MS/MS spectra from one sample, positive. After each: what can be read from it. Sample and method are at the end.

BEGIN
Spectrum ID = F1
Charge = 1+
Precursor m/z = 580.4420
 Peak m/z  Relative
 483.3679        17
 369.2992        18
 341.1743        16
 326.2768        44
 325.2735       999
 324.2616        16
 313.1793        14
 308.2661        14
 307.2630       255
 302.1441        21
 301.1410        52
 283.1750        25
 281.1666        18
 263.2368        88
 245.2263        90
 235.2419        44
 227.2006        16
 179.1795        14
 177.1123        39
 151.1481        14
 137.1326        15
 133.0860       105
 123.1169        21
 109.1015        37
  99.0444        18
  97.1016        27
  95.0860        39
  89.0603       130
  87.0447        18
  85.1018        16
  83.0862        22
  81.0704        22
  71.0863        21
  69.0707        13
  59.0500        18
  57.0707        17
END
Likely formula C30H58O9 ([M+NH4]+, ion C30H62NO9+). Some main peaks are unassigned, so the spectrum may be mixed. Retention time: 52.3 min.

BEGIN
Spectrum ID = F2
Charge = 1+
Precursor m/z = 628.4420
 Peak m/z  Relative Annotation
 330.2505        47
 329.2472       999 C22H33O2+
 327.2014        23
 303.2318        18
 257.2262       158 C19H29+
 215.1794        44 C16H23+
 177.1121        19
 147.1168        64 C11H15+
 133.1012        76 C10H13+
 133.0860        61
 111.1171       133  C8H15+
  89.0602        51
  87.0446        11
  73.0292        15
  69.0706        17
END
Likely formula C34H58O9 ([M+NH4]+, ion C34H62NO9+). Confidence 0.75. Retention time: 52.2 min.

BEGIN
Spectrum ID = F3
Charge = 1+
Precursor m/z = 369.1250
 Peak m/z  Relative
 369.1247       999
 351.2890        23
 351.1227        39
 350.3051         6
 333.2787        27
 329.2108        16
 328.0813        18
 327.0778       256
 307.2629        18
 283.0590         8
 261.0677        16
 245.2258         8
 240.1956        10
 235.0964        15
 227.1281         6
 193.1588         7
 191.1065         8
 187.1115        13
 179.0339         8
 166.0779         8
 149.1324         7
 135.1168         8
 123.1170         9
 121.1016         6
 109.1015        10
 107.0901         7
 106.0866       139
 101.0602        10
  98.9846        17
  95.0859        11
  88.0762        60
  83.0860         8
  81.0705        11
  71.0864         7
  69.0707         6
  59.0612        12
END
Losses from the precursor: C3H6 to 327.0778. By mass alone: 106.0866 C4H12NO2+, 88.0762 C4H10NO+. Retention time: 52.1 min.

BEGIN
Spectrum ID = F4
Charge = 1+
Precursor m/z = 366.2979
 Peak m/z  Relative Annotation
 366.2976       999 C20H41NNaO3+ precursor
 347.2936        11
 333.2419         7
 331.2625         7
 305.2475         7
 304.2352         9
 303.2318        36
 243.1382         7
 243.0992        14
 233.1532         8
 195.1227        15
 191.1067         7
 173.1327         8 C13H17+
 159.1170         6 C12H15+
 149.0232         8
 147.1168         9 C11H15+
 137.1325         7 C10H17+
 135.1168         7 C10H15+
 133.1012         7 C10H13+
 133.0860        10
 125.1326        13  C9H17+
 123.1171        10  C9H15+
 111.1171         8  C8H15+
 109.1015        14  C8H13+
  98.9847        13
  97.1016        12  C7H13+
  95.0861        12  C7H11+
  89.0603        22
  88.0763        73 C4H10NO+
  85.1018        11  C6H13+
  83.0862        25  C6H11+
  81.0705        12   C6H9+
  74.0971        17 C4H12N+
  71.0863        17  C5H11+
  69.0706        37   C5H9+
  57.0708        13   C4H9+
END
[M+Na]+ of C20H41NO3; a weak lead is N,N-bis(2-hydroxyethyl)hexadecanamide, CCCCCCCCCCCCCCCC(=O)N(CCO)CCO or something close to it. Another ion of the same compound would help confirm this. Confidence 0.62. Retention time: 52.3 min.

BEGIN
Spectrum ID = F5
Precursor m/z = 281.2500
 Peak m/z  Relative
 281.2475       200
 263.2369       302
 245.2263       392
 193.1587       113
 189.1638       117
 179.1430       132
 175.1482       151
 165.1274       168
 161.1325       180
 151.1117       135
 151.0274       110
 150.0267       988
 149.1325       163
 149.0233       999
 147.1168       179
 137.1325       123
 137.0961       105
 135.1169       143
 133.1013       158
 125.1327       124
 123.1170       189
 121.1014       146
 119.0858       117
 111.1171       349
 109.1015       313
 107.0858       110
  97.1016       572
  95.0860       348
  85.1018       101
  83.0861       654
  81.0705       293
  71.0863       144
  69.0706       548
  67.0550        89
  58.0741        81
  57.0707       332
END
By mass alone: 85.1018 C6H13+, 83.0861 C6H11+, 81.0705 C6H9+, 71.0863 C5H11+, 69.0706 C5H9+, 67.0550 C5H7+. Retention time: 52.2 min.

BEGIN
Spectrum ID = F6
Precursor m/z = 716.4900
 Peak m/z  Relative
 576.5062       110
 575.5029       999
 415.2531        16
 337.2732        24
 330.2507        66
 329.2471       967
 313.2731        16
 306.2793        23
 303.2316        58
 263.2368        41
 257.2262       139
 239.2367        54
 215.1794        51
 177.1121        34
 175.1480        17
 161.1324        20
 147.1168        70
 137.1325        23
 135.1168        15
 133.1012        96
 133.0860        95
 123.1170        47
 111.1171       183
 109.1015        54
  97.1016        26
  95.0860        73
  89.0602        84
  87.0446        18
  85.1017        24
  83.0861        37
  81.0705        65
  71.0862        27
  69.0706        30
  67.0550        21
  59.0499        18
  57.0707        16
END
By mass alone: 147.1168 C11H15+, 133.1012 C10H13+, 133.0860 C6H13O3+, 111.1171 C8H15+, 109.1015 C8H13+, 95.0860 C7H11+, 89.0602 C4H9O2+, 81.0705 C6H9+. Retention time: 52.2 min.

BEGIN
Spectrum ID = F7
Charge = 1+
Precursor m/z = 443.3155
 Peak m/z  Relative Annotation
 425.3043       826
 407.2942       472 C28H39O2+ loss of 2 H2O
 397.3097       195 C27H41O2+ loss of CH2O2
 383.2948        92 C26H39O2+ loss of C2H4O2
 379.2991       139
 319.1904       101 C19H27O4+
 315.2318       135 C21H31O2+
 301.1797       385 C19H25O3+
 297.2212        90 C21H29O+
 283.1691       301 C19H23O2+
 265.1583       106
 259.1691       144 C17H23O2+
 255.1744       103 C18H23O+
 241.1583       100
 231.1381        97 C15H19O2+
 193.1223       247 C12H17O2+
 191.1066       230 C12H15O2+
 189.0910       170 C12H13O2+
 157.1013        87 C12H13+
 145.1011       130 C11H13+
 139.0754        98 C8H11O2+
 133.1012       184 C10H13+
 125.1326       293  C9H17+
 123.1170       189  C9H15+
 121.1013        99  C9H13+
 111.0807       140 C7H11O+
 109.1015       161  C8H13+
 107.0858       112  C8H11+
 100.1125       268
  95.0860       192  C7H11+
  83.0861       490  C6H11+
  81.0705       240   C6H9+
  74.0971        94
  69.0706       999   C5H9+
  59.0612       113
  57.0707       154   C4H9+
END
Likely formula C28H42O4 ([M+H]+, ion C28H43O4+). Confidence 0.73. Retention time: 52.3 min.

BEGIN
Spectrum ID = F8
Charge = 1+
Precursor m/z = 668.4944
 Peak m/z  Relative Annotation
 650.6436       108
 392.3083        28
 369.2996        48
 360.0287        23
 359.0283        22
 326.2769        58
 325.2734       999 C20H37O3+
 324.2615        21
 318.2999        25
 307.2629       319 C20H35O2+
 300.2893        73
 282.2789        68 C18H36NO+
 281.2469        21
 264.2685        60 C18H34N+
 263.2368       104 C18H31O+
 245.2264        98 C18H29+
 235.2419        70 C17H31+
 217.1588        53 C15H21O+
 184.0732        43
 179.1067        47 C11H15O2+
 177.1121        65 C8H17O4+
 171.0139        79 C3H7O8+
 155.0257        38
 137.1325        33
 133.0860       238 C6H13O3+
 123.1169        34
 109.1016        45  C8H13+
  99.0444        31
  97.1016        32
  95.0859        39
  89.0602       267 C4H9O2+
  87.0447        42 C4H7O2+
  83.0861        41  C6H11+
  81.0704        33
  60.0451        63
  59.0612        23
END
Likely formula C34H66O11 ([M+NH4]+, ion C34H70NO11+). Confidence 0.88. Retention time: 52.3 min.

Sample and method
Source: Aspergillus nidulans
Acquired on: Q Exactive
Preparation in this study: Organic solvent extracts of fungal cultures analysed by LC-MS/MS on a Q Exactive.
Extract: organic solvent extract
Genotype: wild type
Strain: FGSC A4
Dataset: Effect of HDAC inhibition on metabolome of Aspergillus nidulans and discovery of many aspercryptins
